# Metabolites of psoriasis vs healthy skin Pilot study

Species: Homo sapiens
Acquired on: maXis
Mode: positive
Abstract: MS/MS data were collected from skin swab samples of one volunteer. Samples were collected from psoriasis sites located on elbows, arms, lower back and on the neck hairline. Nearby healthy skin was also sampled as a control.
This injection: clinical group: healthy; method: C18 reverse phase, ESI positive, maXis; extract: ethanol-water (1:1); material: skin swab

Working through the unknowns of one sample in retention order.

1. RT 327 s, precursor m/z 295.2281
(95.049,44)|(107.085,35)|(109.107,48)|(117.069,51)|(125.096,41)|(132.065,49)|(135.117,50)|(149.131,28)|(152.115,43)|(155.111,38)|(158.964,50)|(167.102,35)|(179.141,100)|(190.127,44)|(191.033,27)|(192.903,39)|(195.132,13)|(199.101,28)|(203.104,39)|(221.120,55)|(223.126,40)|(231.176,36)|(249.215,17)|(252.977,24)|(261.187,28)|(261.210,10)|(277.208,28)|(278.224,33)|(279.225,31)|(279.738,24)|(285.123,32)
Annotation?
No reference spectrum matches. No confident formula. By mass alone: 135.117 C10H15+, 125.096 C8H13O+, 107.085 C8H11+, 95.049 C6H7O+.

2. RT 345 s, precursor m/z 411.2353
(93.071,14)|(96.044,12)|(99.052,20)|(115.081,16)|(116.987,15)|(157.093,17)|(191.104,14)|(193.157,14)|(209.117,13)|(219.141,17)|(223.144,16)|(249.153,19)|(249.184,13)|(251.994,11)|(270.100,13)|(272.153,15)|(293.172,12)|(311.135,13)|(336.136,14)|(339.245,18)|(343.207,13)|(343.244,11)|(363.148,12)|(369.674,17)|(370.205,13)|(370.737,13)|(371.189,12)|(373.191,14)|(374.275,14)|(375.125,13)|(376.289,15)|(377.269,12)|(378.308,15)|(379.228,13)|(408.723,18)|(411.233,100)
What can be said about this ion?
Best ion formula, uncertain: C20H36NaO7+. Another ion of the same compound would help confirm this. Much of the strong signal is not assigned to this ion.

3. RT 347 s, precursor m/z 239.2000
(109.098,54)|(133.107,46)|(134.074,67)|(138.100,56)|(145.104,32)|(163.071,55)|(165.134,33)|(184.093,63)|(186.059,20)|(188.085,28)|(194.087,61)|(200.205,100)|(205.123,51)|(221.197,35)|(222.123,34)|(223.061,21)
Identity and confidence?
Best ion formula, uncertain: C15H27O2+. This scan alone may not settle the call. Much of the strong signal is not assigned to this ion.

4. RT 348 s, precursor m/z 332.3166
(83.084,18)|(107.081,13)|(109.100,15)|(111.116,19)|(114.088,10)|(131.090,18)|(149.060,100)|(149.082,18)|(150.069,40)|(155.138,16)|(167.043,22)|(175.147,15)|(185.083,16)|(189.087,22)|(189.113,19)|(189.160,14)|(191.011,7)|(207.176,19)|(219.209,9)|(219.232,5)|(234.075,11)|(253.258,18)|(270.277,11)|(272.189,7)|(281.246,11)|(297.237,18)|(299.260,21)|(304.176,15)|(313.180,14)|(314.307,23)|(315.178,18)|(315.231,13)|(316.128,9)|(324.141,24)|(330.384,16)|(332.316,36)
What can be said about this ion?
Best ion formula, uncertain: C19H42NO3+. Much of the strong signal is not assigned to this ion.

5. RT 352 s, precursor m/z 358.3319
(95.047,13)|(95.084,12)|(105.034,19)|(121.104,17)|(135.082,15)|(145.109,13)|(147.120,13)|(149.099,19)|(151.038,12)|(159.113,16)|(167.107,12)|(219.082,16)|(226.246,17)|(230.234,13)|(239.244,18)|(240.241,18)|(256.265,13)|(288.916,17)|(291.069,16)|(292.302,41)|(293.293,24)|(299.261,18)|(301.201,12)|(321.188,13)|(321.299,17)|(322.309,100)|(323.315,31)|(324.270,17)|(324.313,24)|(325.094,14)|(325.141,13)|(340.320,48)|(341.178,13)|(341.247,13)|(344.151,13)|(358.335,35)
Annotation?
Ion formula C21H44NO3+; adduct and structure open. Much of the strong signal is not assigned to this ion.

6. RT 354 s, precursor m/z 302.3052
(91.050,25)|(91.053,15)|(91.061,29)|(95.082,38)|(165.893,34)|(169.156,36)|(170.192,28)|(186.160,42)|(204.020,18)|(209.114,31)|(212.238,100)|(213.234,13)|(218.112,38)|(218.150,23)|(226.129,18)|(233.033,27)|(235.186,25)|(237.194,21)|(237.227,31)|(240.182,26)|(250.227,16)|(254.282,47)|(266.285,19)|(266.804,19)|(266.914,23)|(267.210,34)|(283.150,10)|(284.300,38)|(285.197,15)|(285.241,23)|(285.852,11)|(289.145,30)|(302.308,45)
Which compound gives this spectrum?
Best ion formula, uncertain: C18H40NO2+. Much of the strong signal is not assigned to this ion.

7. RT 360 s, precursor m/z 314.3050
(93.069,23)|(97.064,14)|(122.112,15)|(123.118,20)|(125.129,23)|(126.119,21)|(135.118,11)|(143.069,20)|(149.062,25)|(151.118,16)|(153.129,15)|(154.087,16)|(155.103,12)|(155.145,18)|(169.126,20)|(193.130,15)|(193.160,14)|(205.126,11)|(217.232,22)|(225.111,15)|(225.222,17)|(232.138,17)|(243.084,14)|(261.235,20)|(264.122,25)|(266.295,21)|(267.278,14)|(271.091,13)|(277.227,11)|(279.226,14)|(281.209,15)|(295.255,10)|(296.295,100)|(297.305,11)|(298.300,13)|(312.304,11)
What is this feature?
Best ion formula, uncertain: C19H40NO2+. Much of the strong signal is not assigned to this ion.

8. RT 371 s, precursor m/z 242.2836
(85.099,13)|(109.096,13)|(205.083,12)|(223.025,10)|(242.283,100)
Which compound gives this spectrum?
Ion formula C16H36N+; adduct and structure open. This scan alone may not settle the call.

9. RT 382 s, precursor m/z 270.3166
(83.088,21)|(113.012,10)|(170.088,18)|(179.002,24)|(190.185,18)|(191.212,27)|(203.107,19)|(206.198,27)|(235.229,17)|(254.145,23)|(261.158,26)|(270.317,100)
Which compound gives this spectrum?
Best ion formula, uncertain: C18H40N+. This scan alone may not settle the call. Much of the strong signal is not assigned to this ion.

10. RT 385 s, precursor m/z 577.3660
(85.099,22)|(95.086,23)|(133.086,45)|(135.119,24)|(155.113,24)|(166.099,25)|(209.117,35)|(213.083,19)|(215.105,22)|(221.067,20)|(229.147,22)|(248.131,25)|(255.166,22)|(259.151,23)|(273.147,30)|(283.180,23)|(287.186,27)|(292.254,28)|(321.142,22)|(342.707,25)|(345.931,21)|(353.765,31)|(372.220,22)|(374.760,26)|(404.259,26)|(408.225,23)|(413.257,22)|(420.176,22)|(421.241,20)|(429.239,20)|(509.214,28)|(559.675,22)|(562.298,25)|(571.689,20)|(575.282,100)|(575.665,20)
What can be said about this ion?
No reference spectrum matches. No confident formula. By mass alone: 133.086 C6H13O3+, 95.086 C7H11+. Often a marker: 133.086 (polyethylene glycol unit); isomers are possible.

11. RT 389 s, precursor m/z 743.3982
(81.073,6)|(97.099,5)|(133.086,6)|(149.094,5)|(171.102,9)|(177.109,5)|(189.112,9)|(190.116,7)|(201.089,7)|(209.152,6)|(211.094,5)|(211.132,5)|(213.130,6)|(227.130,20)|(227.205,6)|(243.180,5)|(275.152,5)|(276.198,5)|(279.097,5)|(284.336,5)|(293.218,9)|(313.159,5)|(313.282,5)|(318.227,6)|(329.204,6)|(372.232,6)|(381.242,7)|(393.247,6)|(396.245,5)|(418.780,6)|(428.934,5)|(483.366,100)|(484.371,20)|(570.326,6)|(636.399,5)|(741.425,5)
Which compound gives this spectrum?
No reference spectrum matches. No confident formula. By mass alone: 171.102 C9H15O3+, 133.086 C6H13O3+.

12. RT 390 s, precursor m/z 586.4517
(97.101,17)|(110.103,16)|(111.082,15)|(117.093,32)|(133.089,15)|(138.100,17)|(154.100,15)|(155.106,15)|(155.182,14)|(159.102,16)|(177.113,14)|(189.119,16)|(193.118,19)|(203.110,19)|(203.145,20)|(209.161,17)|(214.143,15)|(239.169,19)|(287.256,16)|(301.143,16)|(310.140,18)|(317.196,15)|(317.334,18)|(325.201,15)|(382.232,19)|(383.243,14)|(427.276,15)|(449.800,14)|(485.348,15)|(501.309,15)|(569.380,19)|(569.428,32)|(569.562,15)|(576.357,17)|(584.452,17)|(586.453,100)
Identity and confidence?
Best ion formula, uncertain: C29H64NO10+. This scan alone may not settle the call. Much of the strong signal is not assigned to this ion.

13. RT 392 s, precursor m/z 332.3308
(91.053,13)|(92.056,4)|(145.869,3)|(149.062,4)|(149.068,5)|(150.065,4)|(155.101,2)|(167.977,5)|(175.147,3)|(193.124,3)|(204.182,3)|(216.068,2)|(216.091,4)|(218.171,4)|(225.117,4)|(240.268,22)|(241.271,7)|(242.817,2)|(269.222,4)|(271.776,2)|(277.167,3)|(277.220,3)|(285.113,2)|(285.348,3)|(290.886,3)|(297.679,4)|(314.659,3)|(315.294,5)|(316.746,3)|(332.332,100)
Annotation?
Tentatively Benzyl-dimethyl-tetradecylammonium, CCCCCCCCCCCCCC[N+](C)(C)Cc1ccccc1 or a related isomer (C23H42N, [M]+).

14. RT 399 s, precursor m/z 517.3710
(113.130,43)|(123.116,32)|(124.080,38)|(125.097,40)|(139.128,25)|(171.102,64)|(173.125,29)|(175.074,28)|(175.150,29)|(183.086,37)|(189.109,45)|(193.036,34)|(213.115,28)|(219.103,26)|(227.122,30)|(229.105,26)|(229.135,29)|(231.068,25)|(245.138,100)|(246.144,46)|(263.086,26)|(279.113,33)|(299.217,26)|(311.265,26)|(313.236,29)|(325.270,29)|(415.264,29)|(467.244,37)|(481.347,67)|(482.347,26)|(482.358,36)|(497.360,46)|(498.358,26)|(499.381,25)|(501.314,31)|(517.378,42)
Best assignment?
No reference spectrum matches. No confident formula. By mass alone: 171.102 C9H15O3+, 125.097 C8H13O+, 123.116 C9H15+.

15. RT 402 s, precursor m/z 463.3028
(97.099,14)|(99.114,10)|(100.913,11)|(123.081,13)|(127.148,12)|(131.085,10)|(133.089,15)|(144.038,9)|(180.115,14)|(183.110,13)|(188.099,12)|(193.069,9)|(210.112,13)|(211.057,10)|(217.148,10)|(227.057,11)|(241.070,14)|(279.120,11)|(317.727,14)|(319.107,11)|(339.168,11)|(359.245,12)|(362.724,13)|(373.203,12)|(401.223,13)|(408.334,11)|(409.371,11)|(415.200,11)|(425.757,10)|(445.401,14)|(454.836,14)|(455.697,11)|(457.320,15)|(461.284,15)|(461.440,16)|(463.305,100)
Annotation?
Best ion formula, uncertain: C25H44NaO6+. Another ion of the same compound would help confirm this.

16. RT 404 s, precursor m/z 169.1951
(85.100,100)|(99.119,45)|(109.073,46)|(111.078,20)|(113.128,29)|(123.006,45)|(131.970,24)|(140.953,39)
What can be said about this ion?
Best ion formula, uncertain: C12H25+. This scan alone may not settle the call. Much of the strong signal is not assigned to this ion.
